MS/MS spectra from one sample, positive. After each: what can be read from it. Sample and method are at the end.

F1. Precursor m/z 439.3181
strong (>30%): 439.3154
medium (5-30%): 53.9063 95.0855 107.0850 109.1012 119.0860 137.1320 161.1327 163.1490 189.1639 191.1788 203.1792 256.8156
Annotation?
Tentative formulas, best first: C22H48O6P+ (81% of fragment height); C24H43N2O5+ (81% of fragment height). Top candidate: [M+H]+ of C22H47O6P. If C22H48O6P+: fragment formulas: 203.1792 C15H23+, 191.1788 C14H23+, 189.1639 C14H21+, 163.1490 C12H19+, 161.1327 C12H17+, 137.1320 C10H17+, 119.0860 C9H11+, 109.1012 C8H13+, 107.0850 C8H11+, 95.0855 C7H11+. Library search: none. RT 7.7 min.

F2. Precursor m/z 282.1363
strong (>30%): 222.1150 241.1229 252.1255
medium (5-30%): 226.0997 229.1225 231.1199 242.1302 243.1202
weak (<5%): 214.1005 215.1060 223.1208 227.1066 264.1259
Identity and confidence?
Losses from the precursor: CH2O to 252.1255, C2H4O2 to 222.1150. Tentative formulas, best first: C13H21N3O2P+ (68% of fragment height). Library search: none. RT 7.8 min.

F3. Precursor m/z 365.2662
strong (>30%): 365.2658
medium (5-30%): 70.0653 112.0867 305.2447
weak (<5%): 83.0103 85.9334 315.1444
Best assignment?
Losses from the precursor: C2H4O2 to 305.2447. Low-mass fragments fit 112.0867 C5H10N3+, 70.0653 C4H8N+. Tentative formulas, best first: C18H33N6O2+ (67% of fragment height). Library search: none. RT 7.8 min.

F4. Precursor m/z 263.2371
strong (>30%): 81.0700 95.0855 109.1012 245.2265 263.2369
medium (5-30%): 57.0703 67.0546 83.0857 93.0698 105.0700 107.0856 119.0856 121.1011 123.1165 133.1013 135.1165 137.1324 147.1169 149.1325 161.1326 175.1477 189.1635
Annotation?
Ion formula C18H31O+; adduct and structure open. Class: Fatty Acyls. RT 7.9 min.
Peaks: 263.2369 C18H31O+ (precursor); 245.2265 C18H29+ loss of H2O; 189.1635 C14H21+ loss of C4H10O; 175.1477 C13H19+ loss of C5H12O; 161.1326 C12H17+; 149.1325 C11H17+; 147.1169 C11H15+; 137.1324 C10H17+; 135.1165 C10H15+; 133.1013 C10H13+; 123.1165 C9H15+; 121.1011 C9H13+; 119.0856 C9H11+; 109.1012 C8H13+; 107.0856 C8H11+; 105.0700 C8H9+; 95.0855 C7H11+; 93.0698 C7H9+; 83.0857 C6H11+; 81.0700 C6H9+; 67.0546 C5H7+; 57.0703 C4H9+

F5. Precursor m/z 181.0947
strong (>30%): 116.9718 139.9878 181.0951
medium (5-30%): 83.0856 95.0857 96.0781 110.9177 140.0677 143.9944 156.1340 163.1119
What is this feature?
Best ion formula, uncertain: C7H14N2NaO2+. Some main peaks are unassigned, so the spectrum may be mixed. RT 8.0 min.

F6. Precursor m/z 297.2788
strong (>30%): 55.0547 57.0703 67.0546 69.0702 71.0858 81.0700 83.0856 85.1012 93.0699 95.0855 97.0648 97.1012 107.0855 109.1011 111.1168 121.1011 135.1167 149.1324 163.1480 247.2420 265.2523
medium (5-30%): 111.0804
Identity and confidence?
Tentatively the lipid FA 18:1 methyl ester (C19H36O2, [M+H]+). RT 8.0 min.
Peaks: 265.2523 C18H33O+ loss of CH4O; 247.2420 C18H31+ loss of CH6O2; 163.1480 C12H19+; 149.1324 C11H17+; 135.1167 C10H15+; 121.1011 C9H13+; 111.1168 C8H15+; 111.0804 C7H11O+; 109.1011 C8H13+; 107.0855 C8H11+; 97.1012 C7H13+; 97.0648 C6H9O+; 95.0855 C7H11+; 93.0699 C7H9+; 85.1012 C6H13+; 83.0856 C6H11+; 81.0700 C6H9+; 71.0858 C5H11+; 69.0702 C5H9+; 67.0546 C5H7+; 57.0703 C4H9+; 55.0547 C4H7+

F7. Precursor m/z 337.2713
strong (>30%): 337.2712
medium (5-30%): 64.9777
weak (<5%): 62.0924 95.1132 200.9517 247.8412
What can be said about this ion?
Ion formula C19H38NaO3+; adduct and structure open. Another ion of the same compound would help confirm this. RT 8.0 min.

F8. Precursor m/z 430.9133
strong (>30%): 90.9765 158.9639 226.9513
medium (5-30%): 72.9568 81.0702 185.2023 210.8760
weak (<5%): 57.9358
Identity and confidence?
Probably not a sample metabolite as such: salt cluster ion, C6H6O12Na7+. RT 8.0 min.

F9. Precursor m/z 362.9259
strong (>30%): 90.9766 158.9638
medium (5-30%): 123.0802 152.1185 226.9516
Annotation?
Likely inorganic or metal-containing ion. RT 8.0 min.

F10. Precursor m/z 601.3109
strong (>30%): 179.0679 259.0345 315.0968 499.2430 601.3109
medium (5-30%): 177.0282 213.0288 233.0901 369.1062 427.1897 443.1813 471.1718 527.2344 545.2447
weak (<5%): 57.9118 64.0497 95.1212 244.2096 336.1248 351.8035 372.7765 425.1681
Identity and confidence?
C28H51NaO10P+; most likely C28H51O10P as [M+Na]+. No structure assigned. A better scan would help confirm this. RT 8.1 min.
Peaks: 601.3109 C28H51NaO10P+ (precursor); 499.2430 C23H41NaO8P+; 443.1813 C19H33NaO8P+; 369.1062 C15H23NaO7P+; 315.0968 C12H21NaO6P+; 259.0345 C8H13NaO6P+; 213.0288 C7H11NaO4P+; 179.0679 C8H12NaO3+; 177.0282 C4H11NaO4P+

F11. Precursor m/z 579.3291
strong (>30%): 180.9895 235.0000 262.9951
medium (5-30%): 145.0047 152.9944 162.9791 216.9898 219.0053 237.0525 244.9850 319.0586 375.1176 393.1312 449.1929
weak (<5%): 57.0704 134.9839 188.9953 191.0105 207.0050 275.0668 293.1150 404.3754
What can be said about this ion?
C28H52O10P+; most likely C28H51O10P as [M+H]+. No structure assigned. RT 8.1 min.
Peaks: 449.1929 C20H34O9P+; 393.1312 C16H26O9P+; 293.1150 C12H22O6P+; 275.0668 C11H16O6P+; 262.9951 C8H8O8P+; 244.9850 C8H6O7P+; 237.0525 C8H14O6P+; 235.0000 C7H8O7P+; 219.0053 C7H8O6P+; 216.9898 C7H6O6P+; 207.0050 C6H8O6P+; 191.0105 C6H8O5P+; 180.9895 C4H6O6P+; 162.9791 C4H4O5P+; 152.9944 C3H6O5P+; 145.0047 C5H6O3P+; 134.9839 C3H4O4P+
Structure candidates for C28H51O10P [M+H]+, most likely first: CCCCOC(=O)CC(C(=O)OCCCC)P(=O)(OCCCC)C(CC(=O)OCCCC)C(=O)OCCCC (in silico) (0.18); none of these (0.82)

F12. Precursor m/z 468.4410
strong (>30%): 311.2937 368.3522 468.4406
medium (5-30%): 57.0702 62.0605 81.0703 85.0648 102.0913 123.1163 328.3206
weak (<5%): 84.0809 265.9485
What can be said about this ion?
Likely CCCCCCCCCCCCCCCCCC(=O)OCCN1C(C)(C)CC(O)CC1(C)C or a close isomer (C29H57NO3, [M+H]+). RT 8.1 min.
Peaks: 468.4406 C29H58NO3+ (precursor); 368.3522 C23H46NO2+; 328.3206 C20H42NO2+; 311.2937 C20H39O2+; 123.1163 C9H15+; 102.0913 C5H12NO+; 85.0648 C5H9O+; 84.0809 C5H10N+; 81.0703 C6H9+; 62.0605 C2H8NO+; 57.0702 C4H9+
Structure candidates for C29H57NO3 [M+H]+, most likely first: CCCCCCCCCCCCCCCCCC(=O)OCCN1C(C)(C)CC(O)CC1(C)C (0.72); none of these (0.28)

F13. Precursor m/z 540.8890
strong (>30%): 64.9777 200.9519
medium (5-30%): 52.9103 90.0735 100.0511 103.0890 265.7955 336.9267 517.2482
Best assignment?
Likely inorganic or metal-containing ion. RT 8.1 min.

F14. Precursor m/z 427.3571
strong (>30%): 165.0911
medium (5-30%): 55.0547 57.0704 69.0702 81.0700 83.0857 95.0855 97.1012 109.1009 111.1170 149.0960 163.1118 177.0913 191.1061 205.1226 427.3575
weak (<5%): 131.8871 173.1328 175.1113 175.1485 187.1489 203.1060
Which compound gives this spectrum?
C29H47O2+; most likely C29H46O2 as [M+H]+. No structure assigned. RT 8.1 min.
Peaks: 427.3575 C29H47O2+ (precursor); 205.1226 C13H17O2+; 203.1060 C13H15O2+; 191.1061 C12H15O2+; 187.1489 C14H19+; 177.0913 C11H13O2+; 175.1113 C12H15O+; 165.0911 C10H13O2+; 163.1118 C11H15O+; 149.0960 C10H13O+; 111.1170 C8H15+; 109.1009 C8H13+; 97.1012 C7H13+; 95.0855 C7H11+; 83.0857 C6H11+; 81.0700 C6H9+; 69.0702 C5H9+; 57.0704 C4H9+; 55.0547 C4H7+
Structure candidates for C29H46O2 [M+H]+, most likely first: CC(C)=CCCC(C)=CCCC(C)CCCC1(C)CCc2c(C)c(O)c(C)c(C)c2O1 (0.49); none of these (0.51)

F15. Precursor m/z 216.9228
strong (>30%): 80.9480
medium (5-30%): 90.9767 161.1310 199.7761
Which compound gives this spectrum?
Likely inorganic or metal-containing ion. RT 8.1 min.

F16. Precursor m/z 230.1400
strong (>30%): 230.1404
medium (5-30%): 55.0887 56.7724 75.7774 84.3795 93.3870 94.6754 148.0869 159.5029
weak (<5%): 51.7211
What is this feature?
Ion formula C12H16N5+; adduct and structure open. A better scan would help confirm this. RT 8.2 min.

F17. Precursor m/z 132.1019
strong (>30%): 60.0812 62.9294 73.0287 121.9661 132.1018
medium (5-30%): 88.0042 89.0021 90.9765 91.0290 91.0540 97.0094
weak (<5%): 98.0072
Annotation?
C6H14NO2+; most likely C6H14NO2 as [M]+. No structure assigned. RT 8.3 min.

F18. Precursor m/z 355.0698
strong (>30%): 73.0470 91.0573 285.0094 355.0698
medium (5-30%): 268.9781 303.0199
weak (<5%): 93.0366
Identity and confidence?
Likely siloxane background ion. RT 8.3 min.

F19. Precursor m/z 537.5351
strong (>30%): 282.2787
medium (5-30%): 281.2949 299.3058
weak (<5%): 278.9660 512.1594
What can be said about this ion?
Likely N-[2-(hexadecanoylamino)ethyl]hexadecanamide, CCCCCCCCCCCCCCCC(=O)NCCNC(=O)CCCCCCCCCCCCCCC or a close isomer (C34H68N2O2, [M+H]+). RT 8.4 min.
Peaks: 299.3058 C18H39N2O+; 282.2787 C18H36NO+; 281.2949 C18H37N2+
Structure candidates for C34H68N2O2 [M+H]+, most likely first: N-[2-(hexadecanoylamino)ethyl]hexadecanamide, CCCCCCCCCCCCCCCC(=O)NCCNC(=O)CCCCCCCCCCCCCCC (0.73); 2-hexyl-N-[2-(2-hexyldecanoylamino)ethyl]decanamide, CCCCCCCCC(CCCCCC)C(=O)NCCNC(=O)C(CCCCCC)CCCCCCCC (0.04); none of these (0.23)

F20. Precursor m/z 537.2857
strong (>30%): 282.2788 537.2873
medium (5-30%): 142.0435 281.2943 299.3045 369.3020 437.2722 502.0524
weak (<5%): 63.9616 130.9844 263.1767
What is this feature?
Best ion formula, uncertain: C33H37N4O3+. A better scan would help confirm this. RT 8.4 min.

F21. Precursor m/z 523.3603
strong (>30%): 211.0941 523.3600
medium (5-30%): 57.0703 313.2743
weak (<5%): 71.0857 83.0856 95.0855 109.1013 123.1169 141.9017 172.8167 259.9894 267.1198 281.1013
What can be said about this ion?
Best ion formula, uncertain: C28H52NaO7+. RT 8.4 min.
Peaks: 523.3600 C28H52NaO7+ (precursor); 313.2743 C19H37O3+; 267.1198 C12H20NaO5+; 211.0941 C9H16NaO4+; 123.1169 C9H15+; 109.1013 C8H13+; 95.0855 C7H11+; 83.0856 C6H11+; 71.0857 C5H11+; 57.0703 C4H9+

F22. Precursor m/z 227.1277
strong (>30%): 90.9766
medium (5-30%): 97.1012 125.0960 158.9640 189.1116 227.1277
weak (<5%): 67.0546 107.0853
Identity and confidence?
Ion formula C12H19O4+; adduct and structure open. A better scan would help confirm this. Some main peaks are unassigned, so the spectrum may be mixed. RT 8.5 min.

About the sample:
MS platform: Q Exactive
Method: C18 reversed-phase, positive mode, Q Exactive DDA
Run type: pooled QC
Data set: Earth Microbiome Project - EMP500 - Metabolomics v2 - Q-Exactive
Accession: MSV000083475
